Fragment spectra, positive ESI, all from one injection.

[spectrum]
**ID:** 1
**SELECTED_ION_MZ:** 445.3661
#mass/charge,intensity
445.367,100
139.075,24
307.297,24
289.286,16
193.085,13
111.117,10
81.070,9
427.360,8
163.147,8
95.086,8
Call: Ion C29H49O3+, likely [M+H]+ of C29H48O3; structure open. Observed at 724 s.
Assigned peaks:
81.070 C6H9+
111.117 C8H15+
139.075 C8H11O2+
163.147 C12H19+
193.085 C11H13O3+
289.286 C21H37+
307.297 C21H39O+

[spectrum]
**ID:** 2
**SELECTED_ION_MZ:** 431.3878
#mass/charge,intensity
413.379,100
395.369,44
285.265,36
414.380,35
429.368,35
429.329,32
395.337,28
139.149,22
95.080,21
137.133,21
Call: Ion formula probably C29H51O2+. Possibly formed in the source. Some main peaks are unassigned, so the spectrum may be mixed. Observed at 705 s.

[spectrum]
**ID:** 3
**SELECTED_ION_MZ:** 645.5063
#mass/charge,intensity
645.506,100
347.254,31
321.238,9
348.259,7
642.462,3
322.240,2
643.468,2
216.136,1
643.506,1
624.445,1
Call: Ion formula probably C38H70NaO6+. Observed at 708 s.
Assigned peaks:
321.238 C18H34NaO3+
347.254 C20H36NaO3+
645.506 C38H70NaO6+ (precursor)
Possible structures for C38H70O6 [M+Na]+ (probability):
CCCCCCCCC1OC1CCCCCCCC(=O)OCCOC(=O)CCCCCCCC1OC1CCCCCCCC 16%
CCCCCCC(O)CC=CCCCCCCCC(=O)OCCOC(=O)CCCCCCCC=CCC(O)CCCCCC 14%
not listed 70%

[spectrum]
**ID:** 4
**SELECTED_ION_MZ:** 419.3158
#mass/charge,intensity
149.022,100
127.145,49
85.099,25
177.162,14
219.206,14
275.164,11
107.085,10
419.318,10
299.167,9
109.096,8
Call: Ion formula probably C26H43O4+. Likely class: Benzene and substituted derivatives. Observed at 723 s.
Assigned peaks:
107.085 C8H11+
149.022 C8H5O3+
177.162 C13H21+
275.164 C17H23O3+
419.318 C26H43O4+ (precursor)
Possible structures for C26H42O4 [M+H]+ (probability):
Diisononyl phthalate, CC(C)CCCCCCOC(=O)c1ccccc1C(=O)OCCCCCCC(C)C 25%
not listed 75%

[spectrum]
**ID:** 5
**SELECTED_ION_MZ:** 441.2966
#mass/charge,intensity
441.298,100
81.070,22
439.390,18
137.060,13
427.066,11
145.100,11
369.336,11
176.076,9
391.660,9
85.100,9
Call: The ion is C26H42NaO4+. This ion alone may not settle the call. Observed at 717 s.

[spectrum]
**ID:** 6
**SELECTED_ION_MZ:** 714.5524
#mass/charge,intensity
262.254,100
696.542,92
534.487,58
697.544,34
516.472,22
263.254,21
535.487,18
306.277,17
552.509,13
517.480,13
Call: The ion is C40H76NO9+. Observed at 700 s.

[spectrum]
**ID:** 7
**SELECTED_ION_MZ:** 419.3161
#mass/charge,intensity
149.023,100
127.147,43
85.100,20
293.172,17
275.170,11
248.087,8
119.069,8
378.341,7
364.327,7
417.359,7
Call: Ion formula probably C26H43O4+. Likely class: Benzene and substituted derivatives. Observed at 721 s.
Assigned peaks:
119.069 C5H11O3+
127.147 C9H19+
149.023 C8H5O3+
293.172 C17H25O4+
Possible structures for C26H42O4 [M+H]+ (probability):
Diisononyl phthalate, CC(C)CCCCCCOC(=O)c1ccccc1C(=O)OCCCCCCC(C)C 6%
CCCC(C)(C)CCCOC(=O)c1ccccc1C(=O)OCCCC(C)CC(C)C 4%
bis(4,5-dimethylheptyl) benzene-1,2-dicarboxylate, CCC(C)C(C)CCCOC(=O)c1ccccc1C(=O)OCCCC(C)C(C)CC 4%
bis(3,4,4-trimethylhexyl) benzene-1,2-dicarboxylate, CCC(C)(C)C(C)CCOC(=O)c1ccccc1C(=O)OCCC(C)C(C)(C)CC 3%
Bis(3,5,5-trimethylhexyl) phthalate, CC(CCOC(=O)c1ccccc1C(=O)OCCC(C)CC(C)(C)C)CC(C)(C)C 3%
not listed 80%

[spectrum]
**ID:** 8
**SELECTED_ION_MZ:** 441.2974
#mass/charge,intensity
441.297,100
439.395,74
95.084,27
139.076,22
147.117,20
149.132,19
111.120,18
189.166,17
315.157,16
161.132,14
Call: The ion is C26H42NaO4+. This ion alone may not settle the call. Observed at 724 s.

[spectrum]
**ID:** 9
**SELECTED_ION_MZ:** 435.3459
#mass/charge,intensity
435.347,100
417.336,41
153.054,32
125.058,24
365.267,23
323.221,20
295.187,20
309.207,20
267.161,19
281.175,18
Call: Ion formula probably C27H47O4+. Observed at 710 s.
Assigned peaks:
153.054 C8H9O3+
281.175 C16H25O4+
295.187 C17H27O4+
323.221 C19H31O4+
365.267 C22H37O4+
417.336 C27H45O3+
435.347 C27H47O4+ (precursor)

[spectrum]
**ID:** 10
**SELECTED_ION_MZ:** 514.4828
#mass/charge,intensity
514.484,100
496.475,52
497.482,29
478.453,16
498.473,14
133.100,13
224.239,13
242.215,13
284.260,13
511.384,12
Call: By mass alone: 133.100 C10H13+. Observed at 702 s.

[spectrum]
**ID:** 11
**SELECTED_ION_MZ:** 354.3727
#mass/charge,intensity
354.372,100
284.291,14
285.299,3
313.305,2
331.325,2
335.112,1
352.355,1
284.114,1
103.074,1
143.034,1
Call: Ion formula probably C23H48NO+. Observed at 710 s.

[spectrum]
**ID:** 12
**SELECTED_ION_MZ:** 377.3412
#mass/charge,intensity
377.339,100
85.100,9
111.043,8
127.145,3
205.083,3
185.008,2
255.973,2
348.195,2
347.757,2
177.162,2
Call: Ion formula probably C25H45O2+. A better scan would help confirm this. Observed at 715 s.

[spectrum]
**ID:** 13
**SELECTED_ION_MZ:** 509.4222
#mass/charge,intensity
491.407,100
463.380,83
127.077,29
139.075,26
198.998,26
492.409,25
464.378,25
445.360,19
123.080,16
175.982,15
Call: Neutral losses: C2H6O to 463.380. Observed at 696 s.

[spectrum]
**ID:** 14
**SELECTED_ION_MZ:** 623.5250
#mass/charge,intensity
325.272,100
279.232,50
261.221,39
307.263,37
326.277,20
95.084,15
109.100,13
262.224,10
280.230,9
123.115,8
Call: Ion C38H71O6+, likely [M+H]+ of C38H70O6; structure open. A better scan would help confirm this. Observed at 707 s.
Assigned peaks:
95.084 C7H11+
109.100 C8H13+
261.221 C18H29O+
279.232 C18H31O2+
307.263 C20H35O2+
325.272 C20H37O3+
Possible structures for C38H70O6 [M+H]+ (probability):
CCCCCCC(O)CC=CCCCCCCCC(=O)OCCOC(=O)CCCCCCCC=CCC(O)CCCCCC 30%
not listed 70%

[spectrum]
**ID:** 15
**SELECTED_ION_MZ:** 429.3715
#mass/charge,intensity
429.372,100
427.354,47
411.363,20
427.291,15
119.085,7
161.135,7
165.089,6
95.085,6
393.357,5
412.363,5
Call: The ion is C29H49O2+. Observed at 698 s.

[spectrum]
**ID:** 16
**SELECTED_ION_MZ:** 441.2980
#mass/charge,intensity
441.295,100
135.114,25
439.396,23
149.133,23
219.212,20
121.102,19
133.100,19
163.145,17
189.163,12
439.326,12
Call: Ion formula probably C26H42NaO4+. This ion alone may not settle the call. Observed at 720 s.

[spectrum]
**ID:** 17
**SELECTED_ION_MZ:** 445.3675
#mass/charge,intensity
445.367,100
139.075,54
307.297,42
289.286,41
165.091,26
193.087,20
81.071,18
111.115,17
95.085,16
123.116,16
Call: The ion is C29H49O3+. A better scan would help confirm this. Observed at 722 s.
Assigned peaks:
95.085 C7H11+
123.116 C9H15+
139.075 C8H11O2+
289.286 C21H37+
307.297 C21H39O+
445.367 C29H49O3+ (precursor)
Possible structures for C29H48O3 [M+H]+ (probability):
CC(=CCC1=C(C)C(=O)C2(C)OC2(C)C1=O)CCCC(C)CCCC(C)CCCC(C)C 7%
Cc1c(C)c2c(c(C=O)c1O)CCC(C)(CCCC(C)CCCC(C)CCCC(C)C)O2 3%
not listed 90%

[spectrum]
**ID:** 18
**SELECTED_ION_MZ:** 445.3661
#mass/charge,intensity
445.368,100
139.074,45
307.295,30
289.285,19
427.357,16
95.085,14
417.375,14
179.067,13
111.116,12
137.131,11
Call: Ion formula probably C29H49O3+. Observed at 725 s.

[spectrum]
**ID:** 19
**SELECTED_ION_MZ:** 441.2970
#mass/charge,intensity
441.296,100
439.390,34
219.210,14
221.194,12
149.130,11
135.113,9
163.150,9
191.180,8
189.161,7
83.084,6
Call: Ion formula probably C26H42NaO4+. This ion alone may not settle the call. Observed at 719 s.

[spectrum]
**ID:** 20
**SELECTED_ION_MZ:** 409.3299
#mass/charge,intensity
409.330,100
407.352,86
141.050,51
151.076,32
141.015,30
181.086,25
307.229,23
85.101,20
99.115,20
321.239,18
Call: By mass alone: 99.115 C7H15+, 85.101 C6H13+. Observed at 723 s.

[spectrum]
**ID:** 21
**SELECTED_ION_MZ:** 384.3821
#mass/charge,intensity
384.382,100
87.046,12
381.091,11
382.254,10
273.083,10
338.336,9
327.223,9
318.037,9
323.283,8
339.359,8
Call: Ion formula probably C24H50NO2+. Observed at 701 s.

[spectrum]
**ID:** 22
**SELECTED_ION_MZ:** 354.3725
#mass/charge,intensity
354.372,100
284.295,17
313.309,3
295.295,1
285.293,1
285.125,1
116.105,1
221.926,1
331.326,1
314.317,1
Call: Ion C23H48NO+, likely [M+H]+ of C23H47NO; structure open. Observed at 711 s.
Assigned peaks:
284.295 C18H38NO+
354.372 C23H48NO+ (precursor)

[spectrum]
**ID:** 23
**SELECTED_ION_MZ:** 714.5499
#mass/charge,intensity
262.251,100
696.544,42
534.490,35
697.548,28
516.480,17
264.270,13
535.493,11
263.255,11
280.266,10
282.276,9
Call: Ion formula probably C40H76NO9+. A better scan would help confirm this. Observed at 698 s.

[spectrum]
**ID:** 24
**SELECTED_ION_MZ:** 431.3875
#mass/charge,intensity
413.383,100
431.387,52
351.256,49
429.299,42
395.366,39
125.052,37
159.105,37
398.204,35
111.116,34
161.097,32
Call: Ion formula probably C29H51O2+. Some main peaks are unassigned, so the spectrum may be mixed. Observed at 707 s.

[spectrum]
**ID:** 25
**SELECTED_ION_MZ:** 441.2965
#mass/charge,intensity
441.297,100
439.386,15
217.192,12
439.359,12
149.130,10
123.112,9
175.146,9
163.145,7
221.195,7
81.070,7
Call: Ion formula probably C26H42NaO4+. This ion alone may not settle the call. Observed at 718 s.

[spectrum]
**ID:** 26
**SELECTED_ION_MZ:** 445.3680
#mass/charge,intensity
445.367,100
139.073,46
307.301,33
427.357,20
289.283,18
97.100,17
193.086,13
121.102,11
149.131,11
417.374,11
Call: The ion is C29H49O3+. Observed at 723 s.

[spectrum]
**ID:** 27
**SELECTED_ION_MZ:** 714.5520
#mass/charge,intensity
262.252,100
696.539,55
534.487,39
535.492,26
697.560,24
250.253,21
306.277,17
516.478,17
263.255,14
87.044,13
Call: Probably HexCer 34:2;O3, C40H75NO9, as [M+H]+. Observed at 699 s.
Assigned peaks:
87.044 C4H7O2+
262.252 C18H32N+
306.277 C20H36NO+
534.487 C34H64NO3+
696.539 C40H74NO8+

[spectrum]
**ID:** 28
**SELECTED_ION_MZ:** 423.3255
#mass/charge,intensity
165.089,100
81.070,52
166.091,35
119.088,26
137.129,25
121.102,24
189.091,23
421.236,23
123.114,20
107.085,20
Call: Ion formula probably C29H43O2+. Some main peaks are unassigned, so the spectrum may be mixed. Observed at 718 s.

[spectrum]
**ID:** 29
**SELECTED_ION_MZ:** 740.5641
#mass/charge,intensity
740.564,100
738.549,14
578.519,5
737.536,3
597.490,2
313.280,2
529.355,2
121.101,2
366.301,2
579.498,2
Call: Ion formula probably C40H79NNaO9+. A better scan would help confirm this. Observed at 713 s.

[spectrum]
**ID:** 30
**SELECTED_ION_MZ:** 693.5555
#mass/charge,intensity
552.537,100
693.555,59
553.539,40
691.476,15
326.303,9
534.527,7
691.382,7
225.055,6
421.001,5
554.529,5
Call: Probably PE-Cer 35:0;O3, C37H77N2O7P, as [M+H]+. Observed at 705 s.
Assigned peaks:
326.303 C20H40NO2+
693.555 C37H78N2O7P+ (precursor)

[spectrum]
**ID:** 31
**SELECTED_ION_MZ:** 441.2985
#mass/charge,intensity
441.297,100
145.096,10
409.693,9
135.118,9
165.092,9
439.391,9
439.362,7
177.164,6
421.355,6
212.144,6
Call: Ion formula probably C26H42NaO4+. This ion alone may not settle the call. Observed at 715 s.

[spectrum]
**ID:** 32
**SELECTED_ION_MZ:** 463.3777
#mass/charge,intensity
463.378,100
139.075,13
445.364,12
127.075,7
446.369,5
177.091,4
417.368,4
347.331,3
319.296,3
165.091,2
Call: Ion C29H51O4+, likely [M+H]+ of C29H50O4; structure open. Observed at 697 s.
Assigned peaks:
127.075 C7H11O2+
139.075 C8H11O2+
177.091 C11H13O2+
347.331 C24H43O+
445.364 C29H49O3+
463.378 C29H51O4+ (precursor)
Possible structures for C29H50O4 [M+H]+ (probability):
Alpha-Tocospiro A, CC(=O)C1(O)C(C)=C(C)C(=O)C12CCC(C)(CCCC(C)CCCC(C)CCCC(C)C)O2 15%
CC(=O)C12OC(C)(CCCC(C)CCCC(C)CCCC(C)C)CCC1(O)C(=O)C(C)=C2C 9%
CC1=C(CCC(C)(O)CCCC(C)CCCC(C)CCCC(C)C)C(=O)C2(C)OC2(C)C1=O 5%
CC1=C(C)C(=O)C2(C)OC(C)(CCCC(C)CCCC(C)CCCC(C)C)CCC2(O)C1=O 4%
CC1=C(C)C(=O)C2(CCC(C)(O)CCCC(C)CCCC(C)CCCC(C)C)OC2(C)C1=O 4%
not listed 63%

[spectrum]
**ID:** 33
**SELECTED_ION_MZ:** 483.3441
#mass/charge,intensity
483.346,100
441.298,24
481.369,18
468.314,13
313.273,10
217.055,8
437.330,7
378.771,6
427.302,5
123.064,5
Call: Neutral losses: C3H6 to 441.298. Observed at 714 s.

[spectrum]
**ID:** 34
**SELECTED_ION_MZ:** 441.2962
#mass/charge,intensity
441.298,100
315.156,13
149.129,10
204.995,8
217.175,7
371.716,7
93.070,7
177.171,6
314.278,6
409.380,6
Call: [M+Na]+ of C26H42O4; best candidate, uncertain: Maxacalcitol, C=C1C(=CC=C2CCCC3(C)C2CCC3C(C)OCCC(C)(C)O)CC(O)CC1O. Observed at 716 s.

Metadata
Organism: Mus musculus
MS platform: maXis
Preparation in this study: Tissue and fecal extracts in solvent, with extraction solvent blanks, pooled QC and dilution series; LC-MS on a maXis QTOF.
This injection: material: feces; treatment: Streptococcus with saline
Title: CalTech murine model autism study
Tags: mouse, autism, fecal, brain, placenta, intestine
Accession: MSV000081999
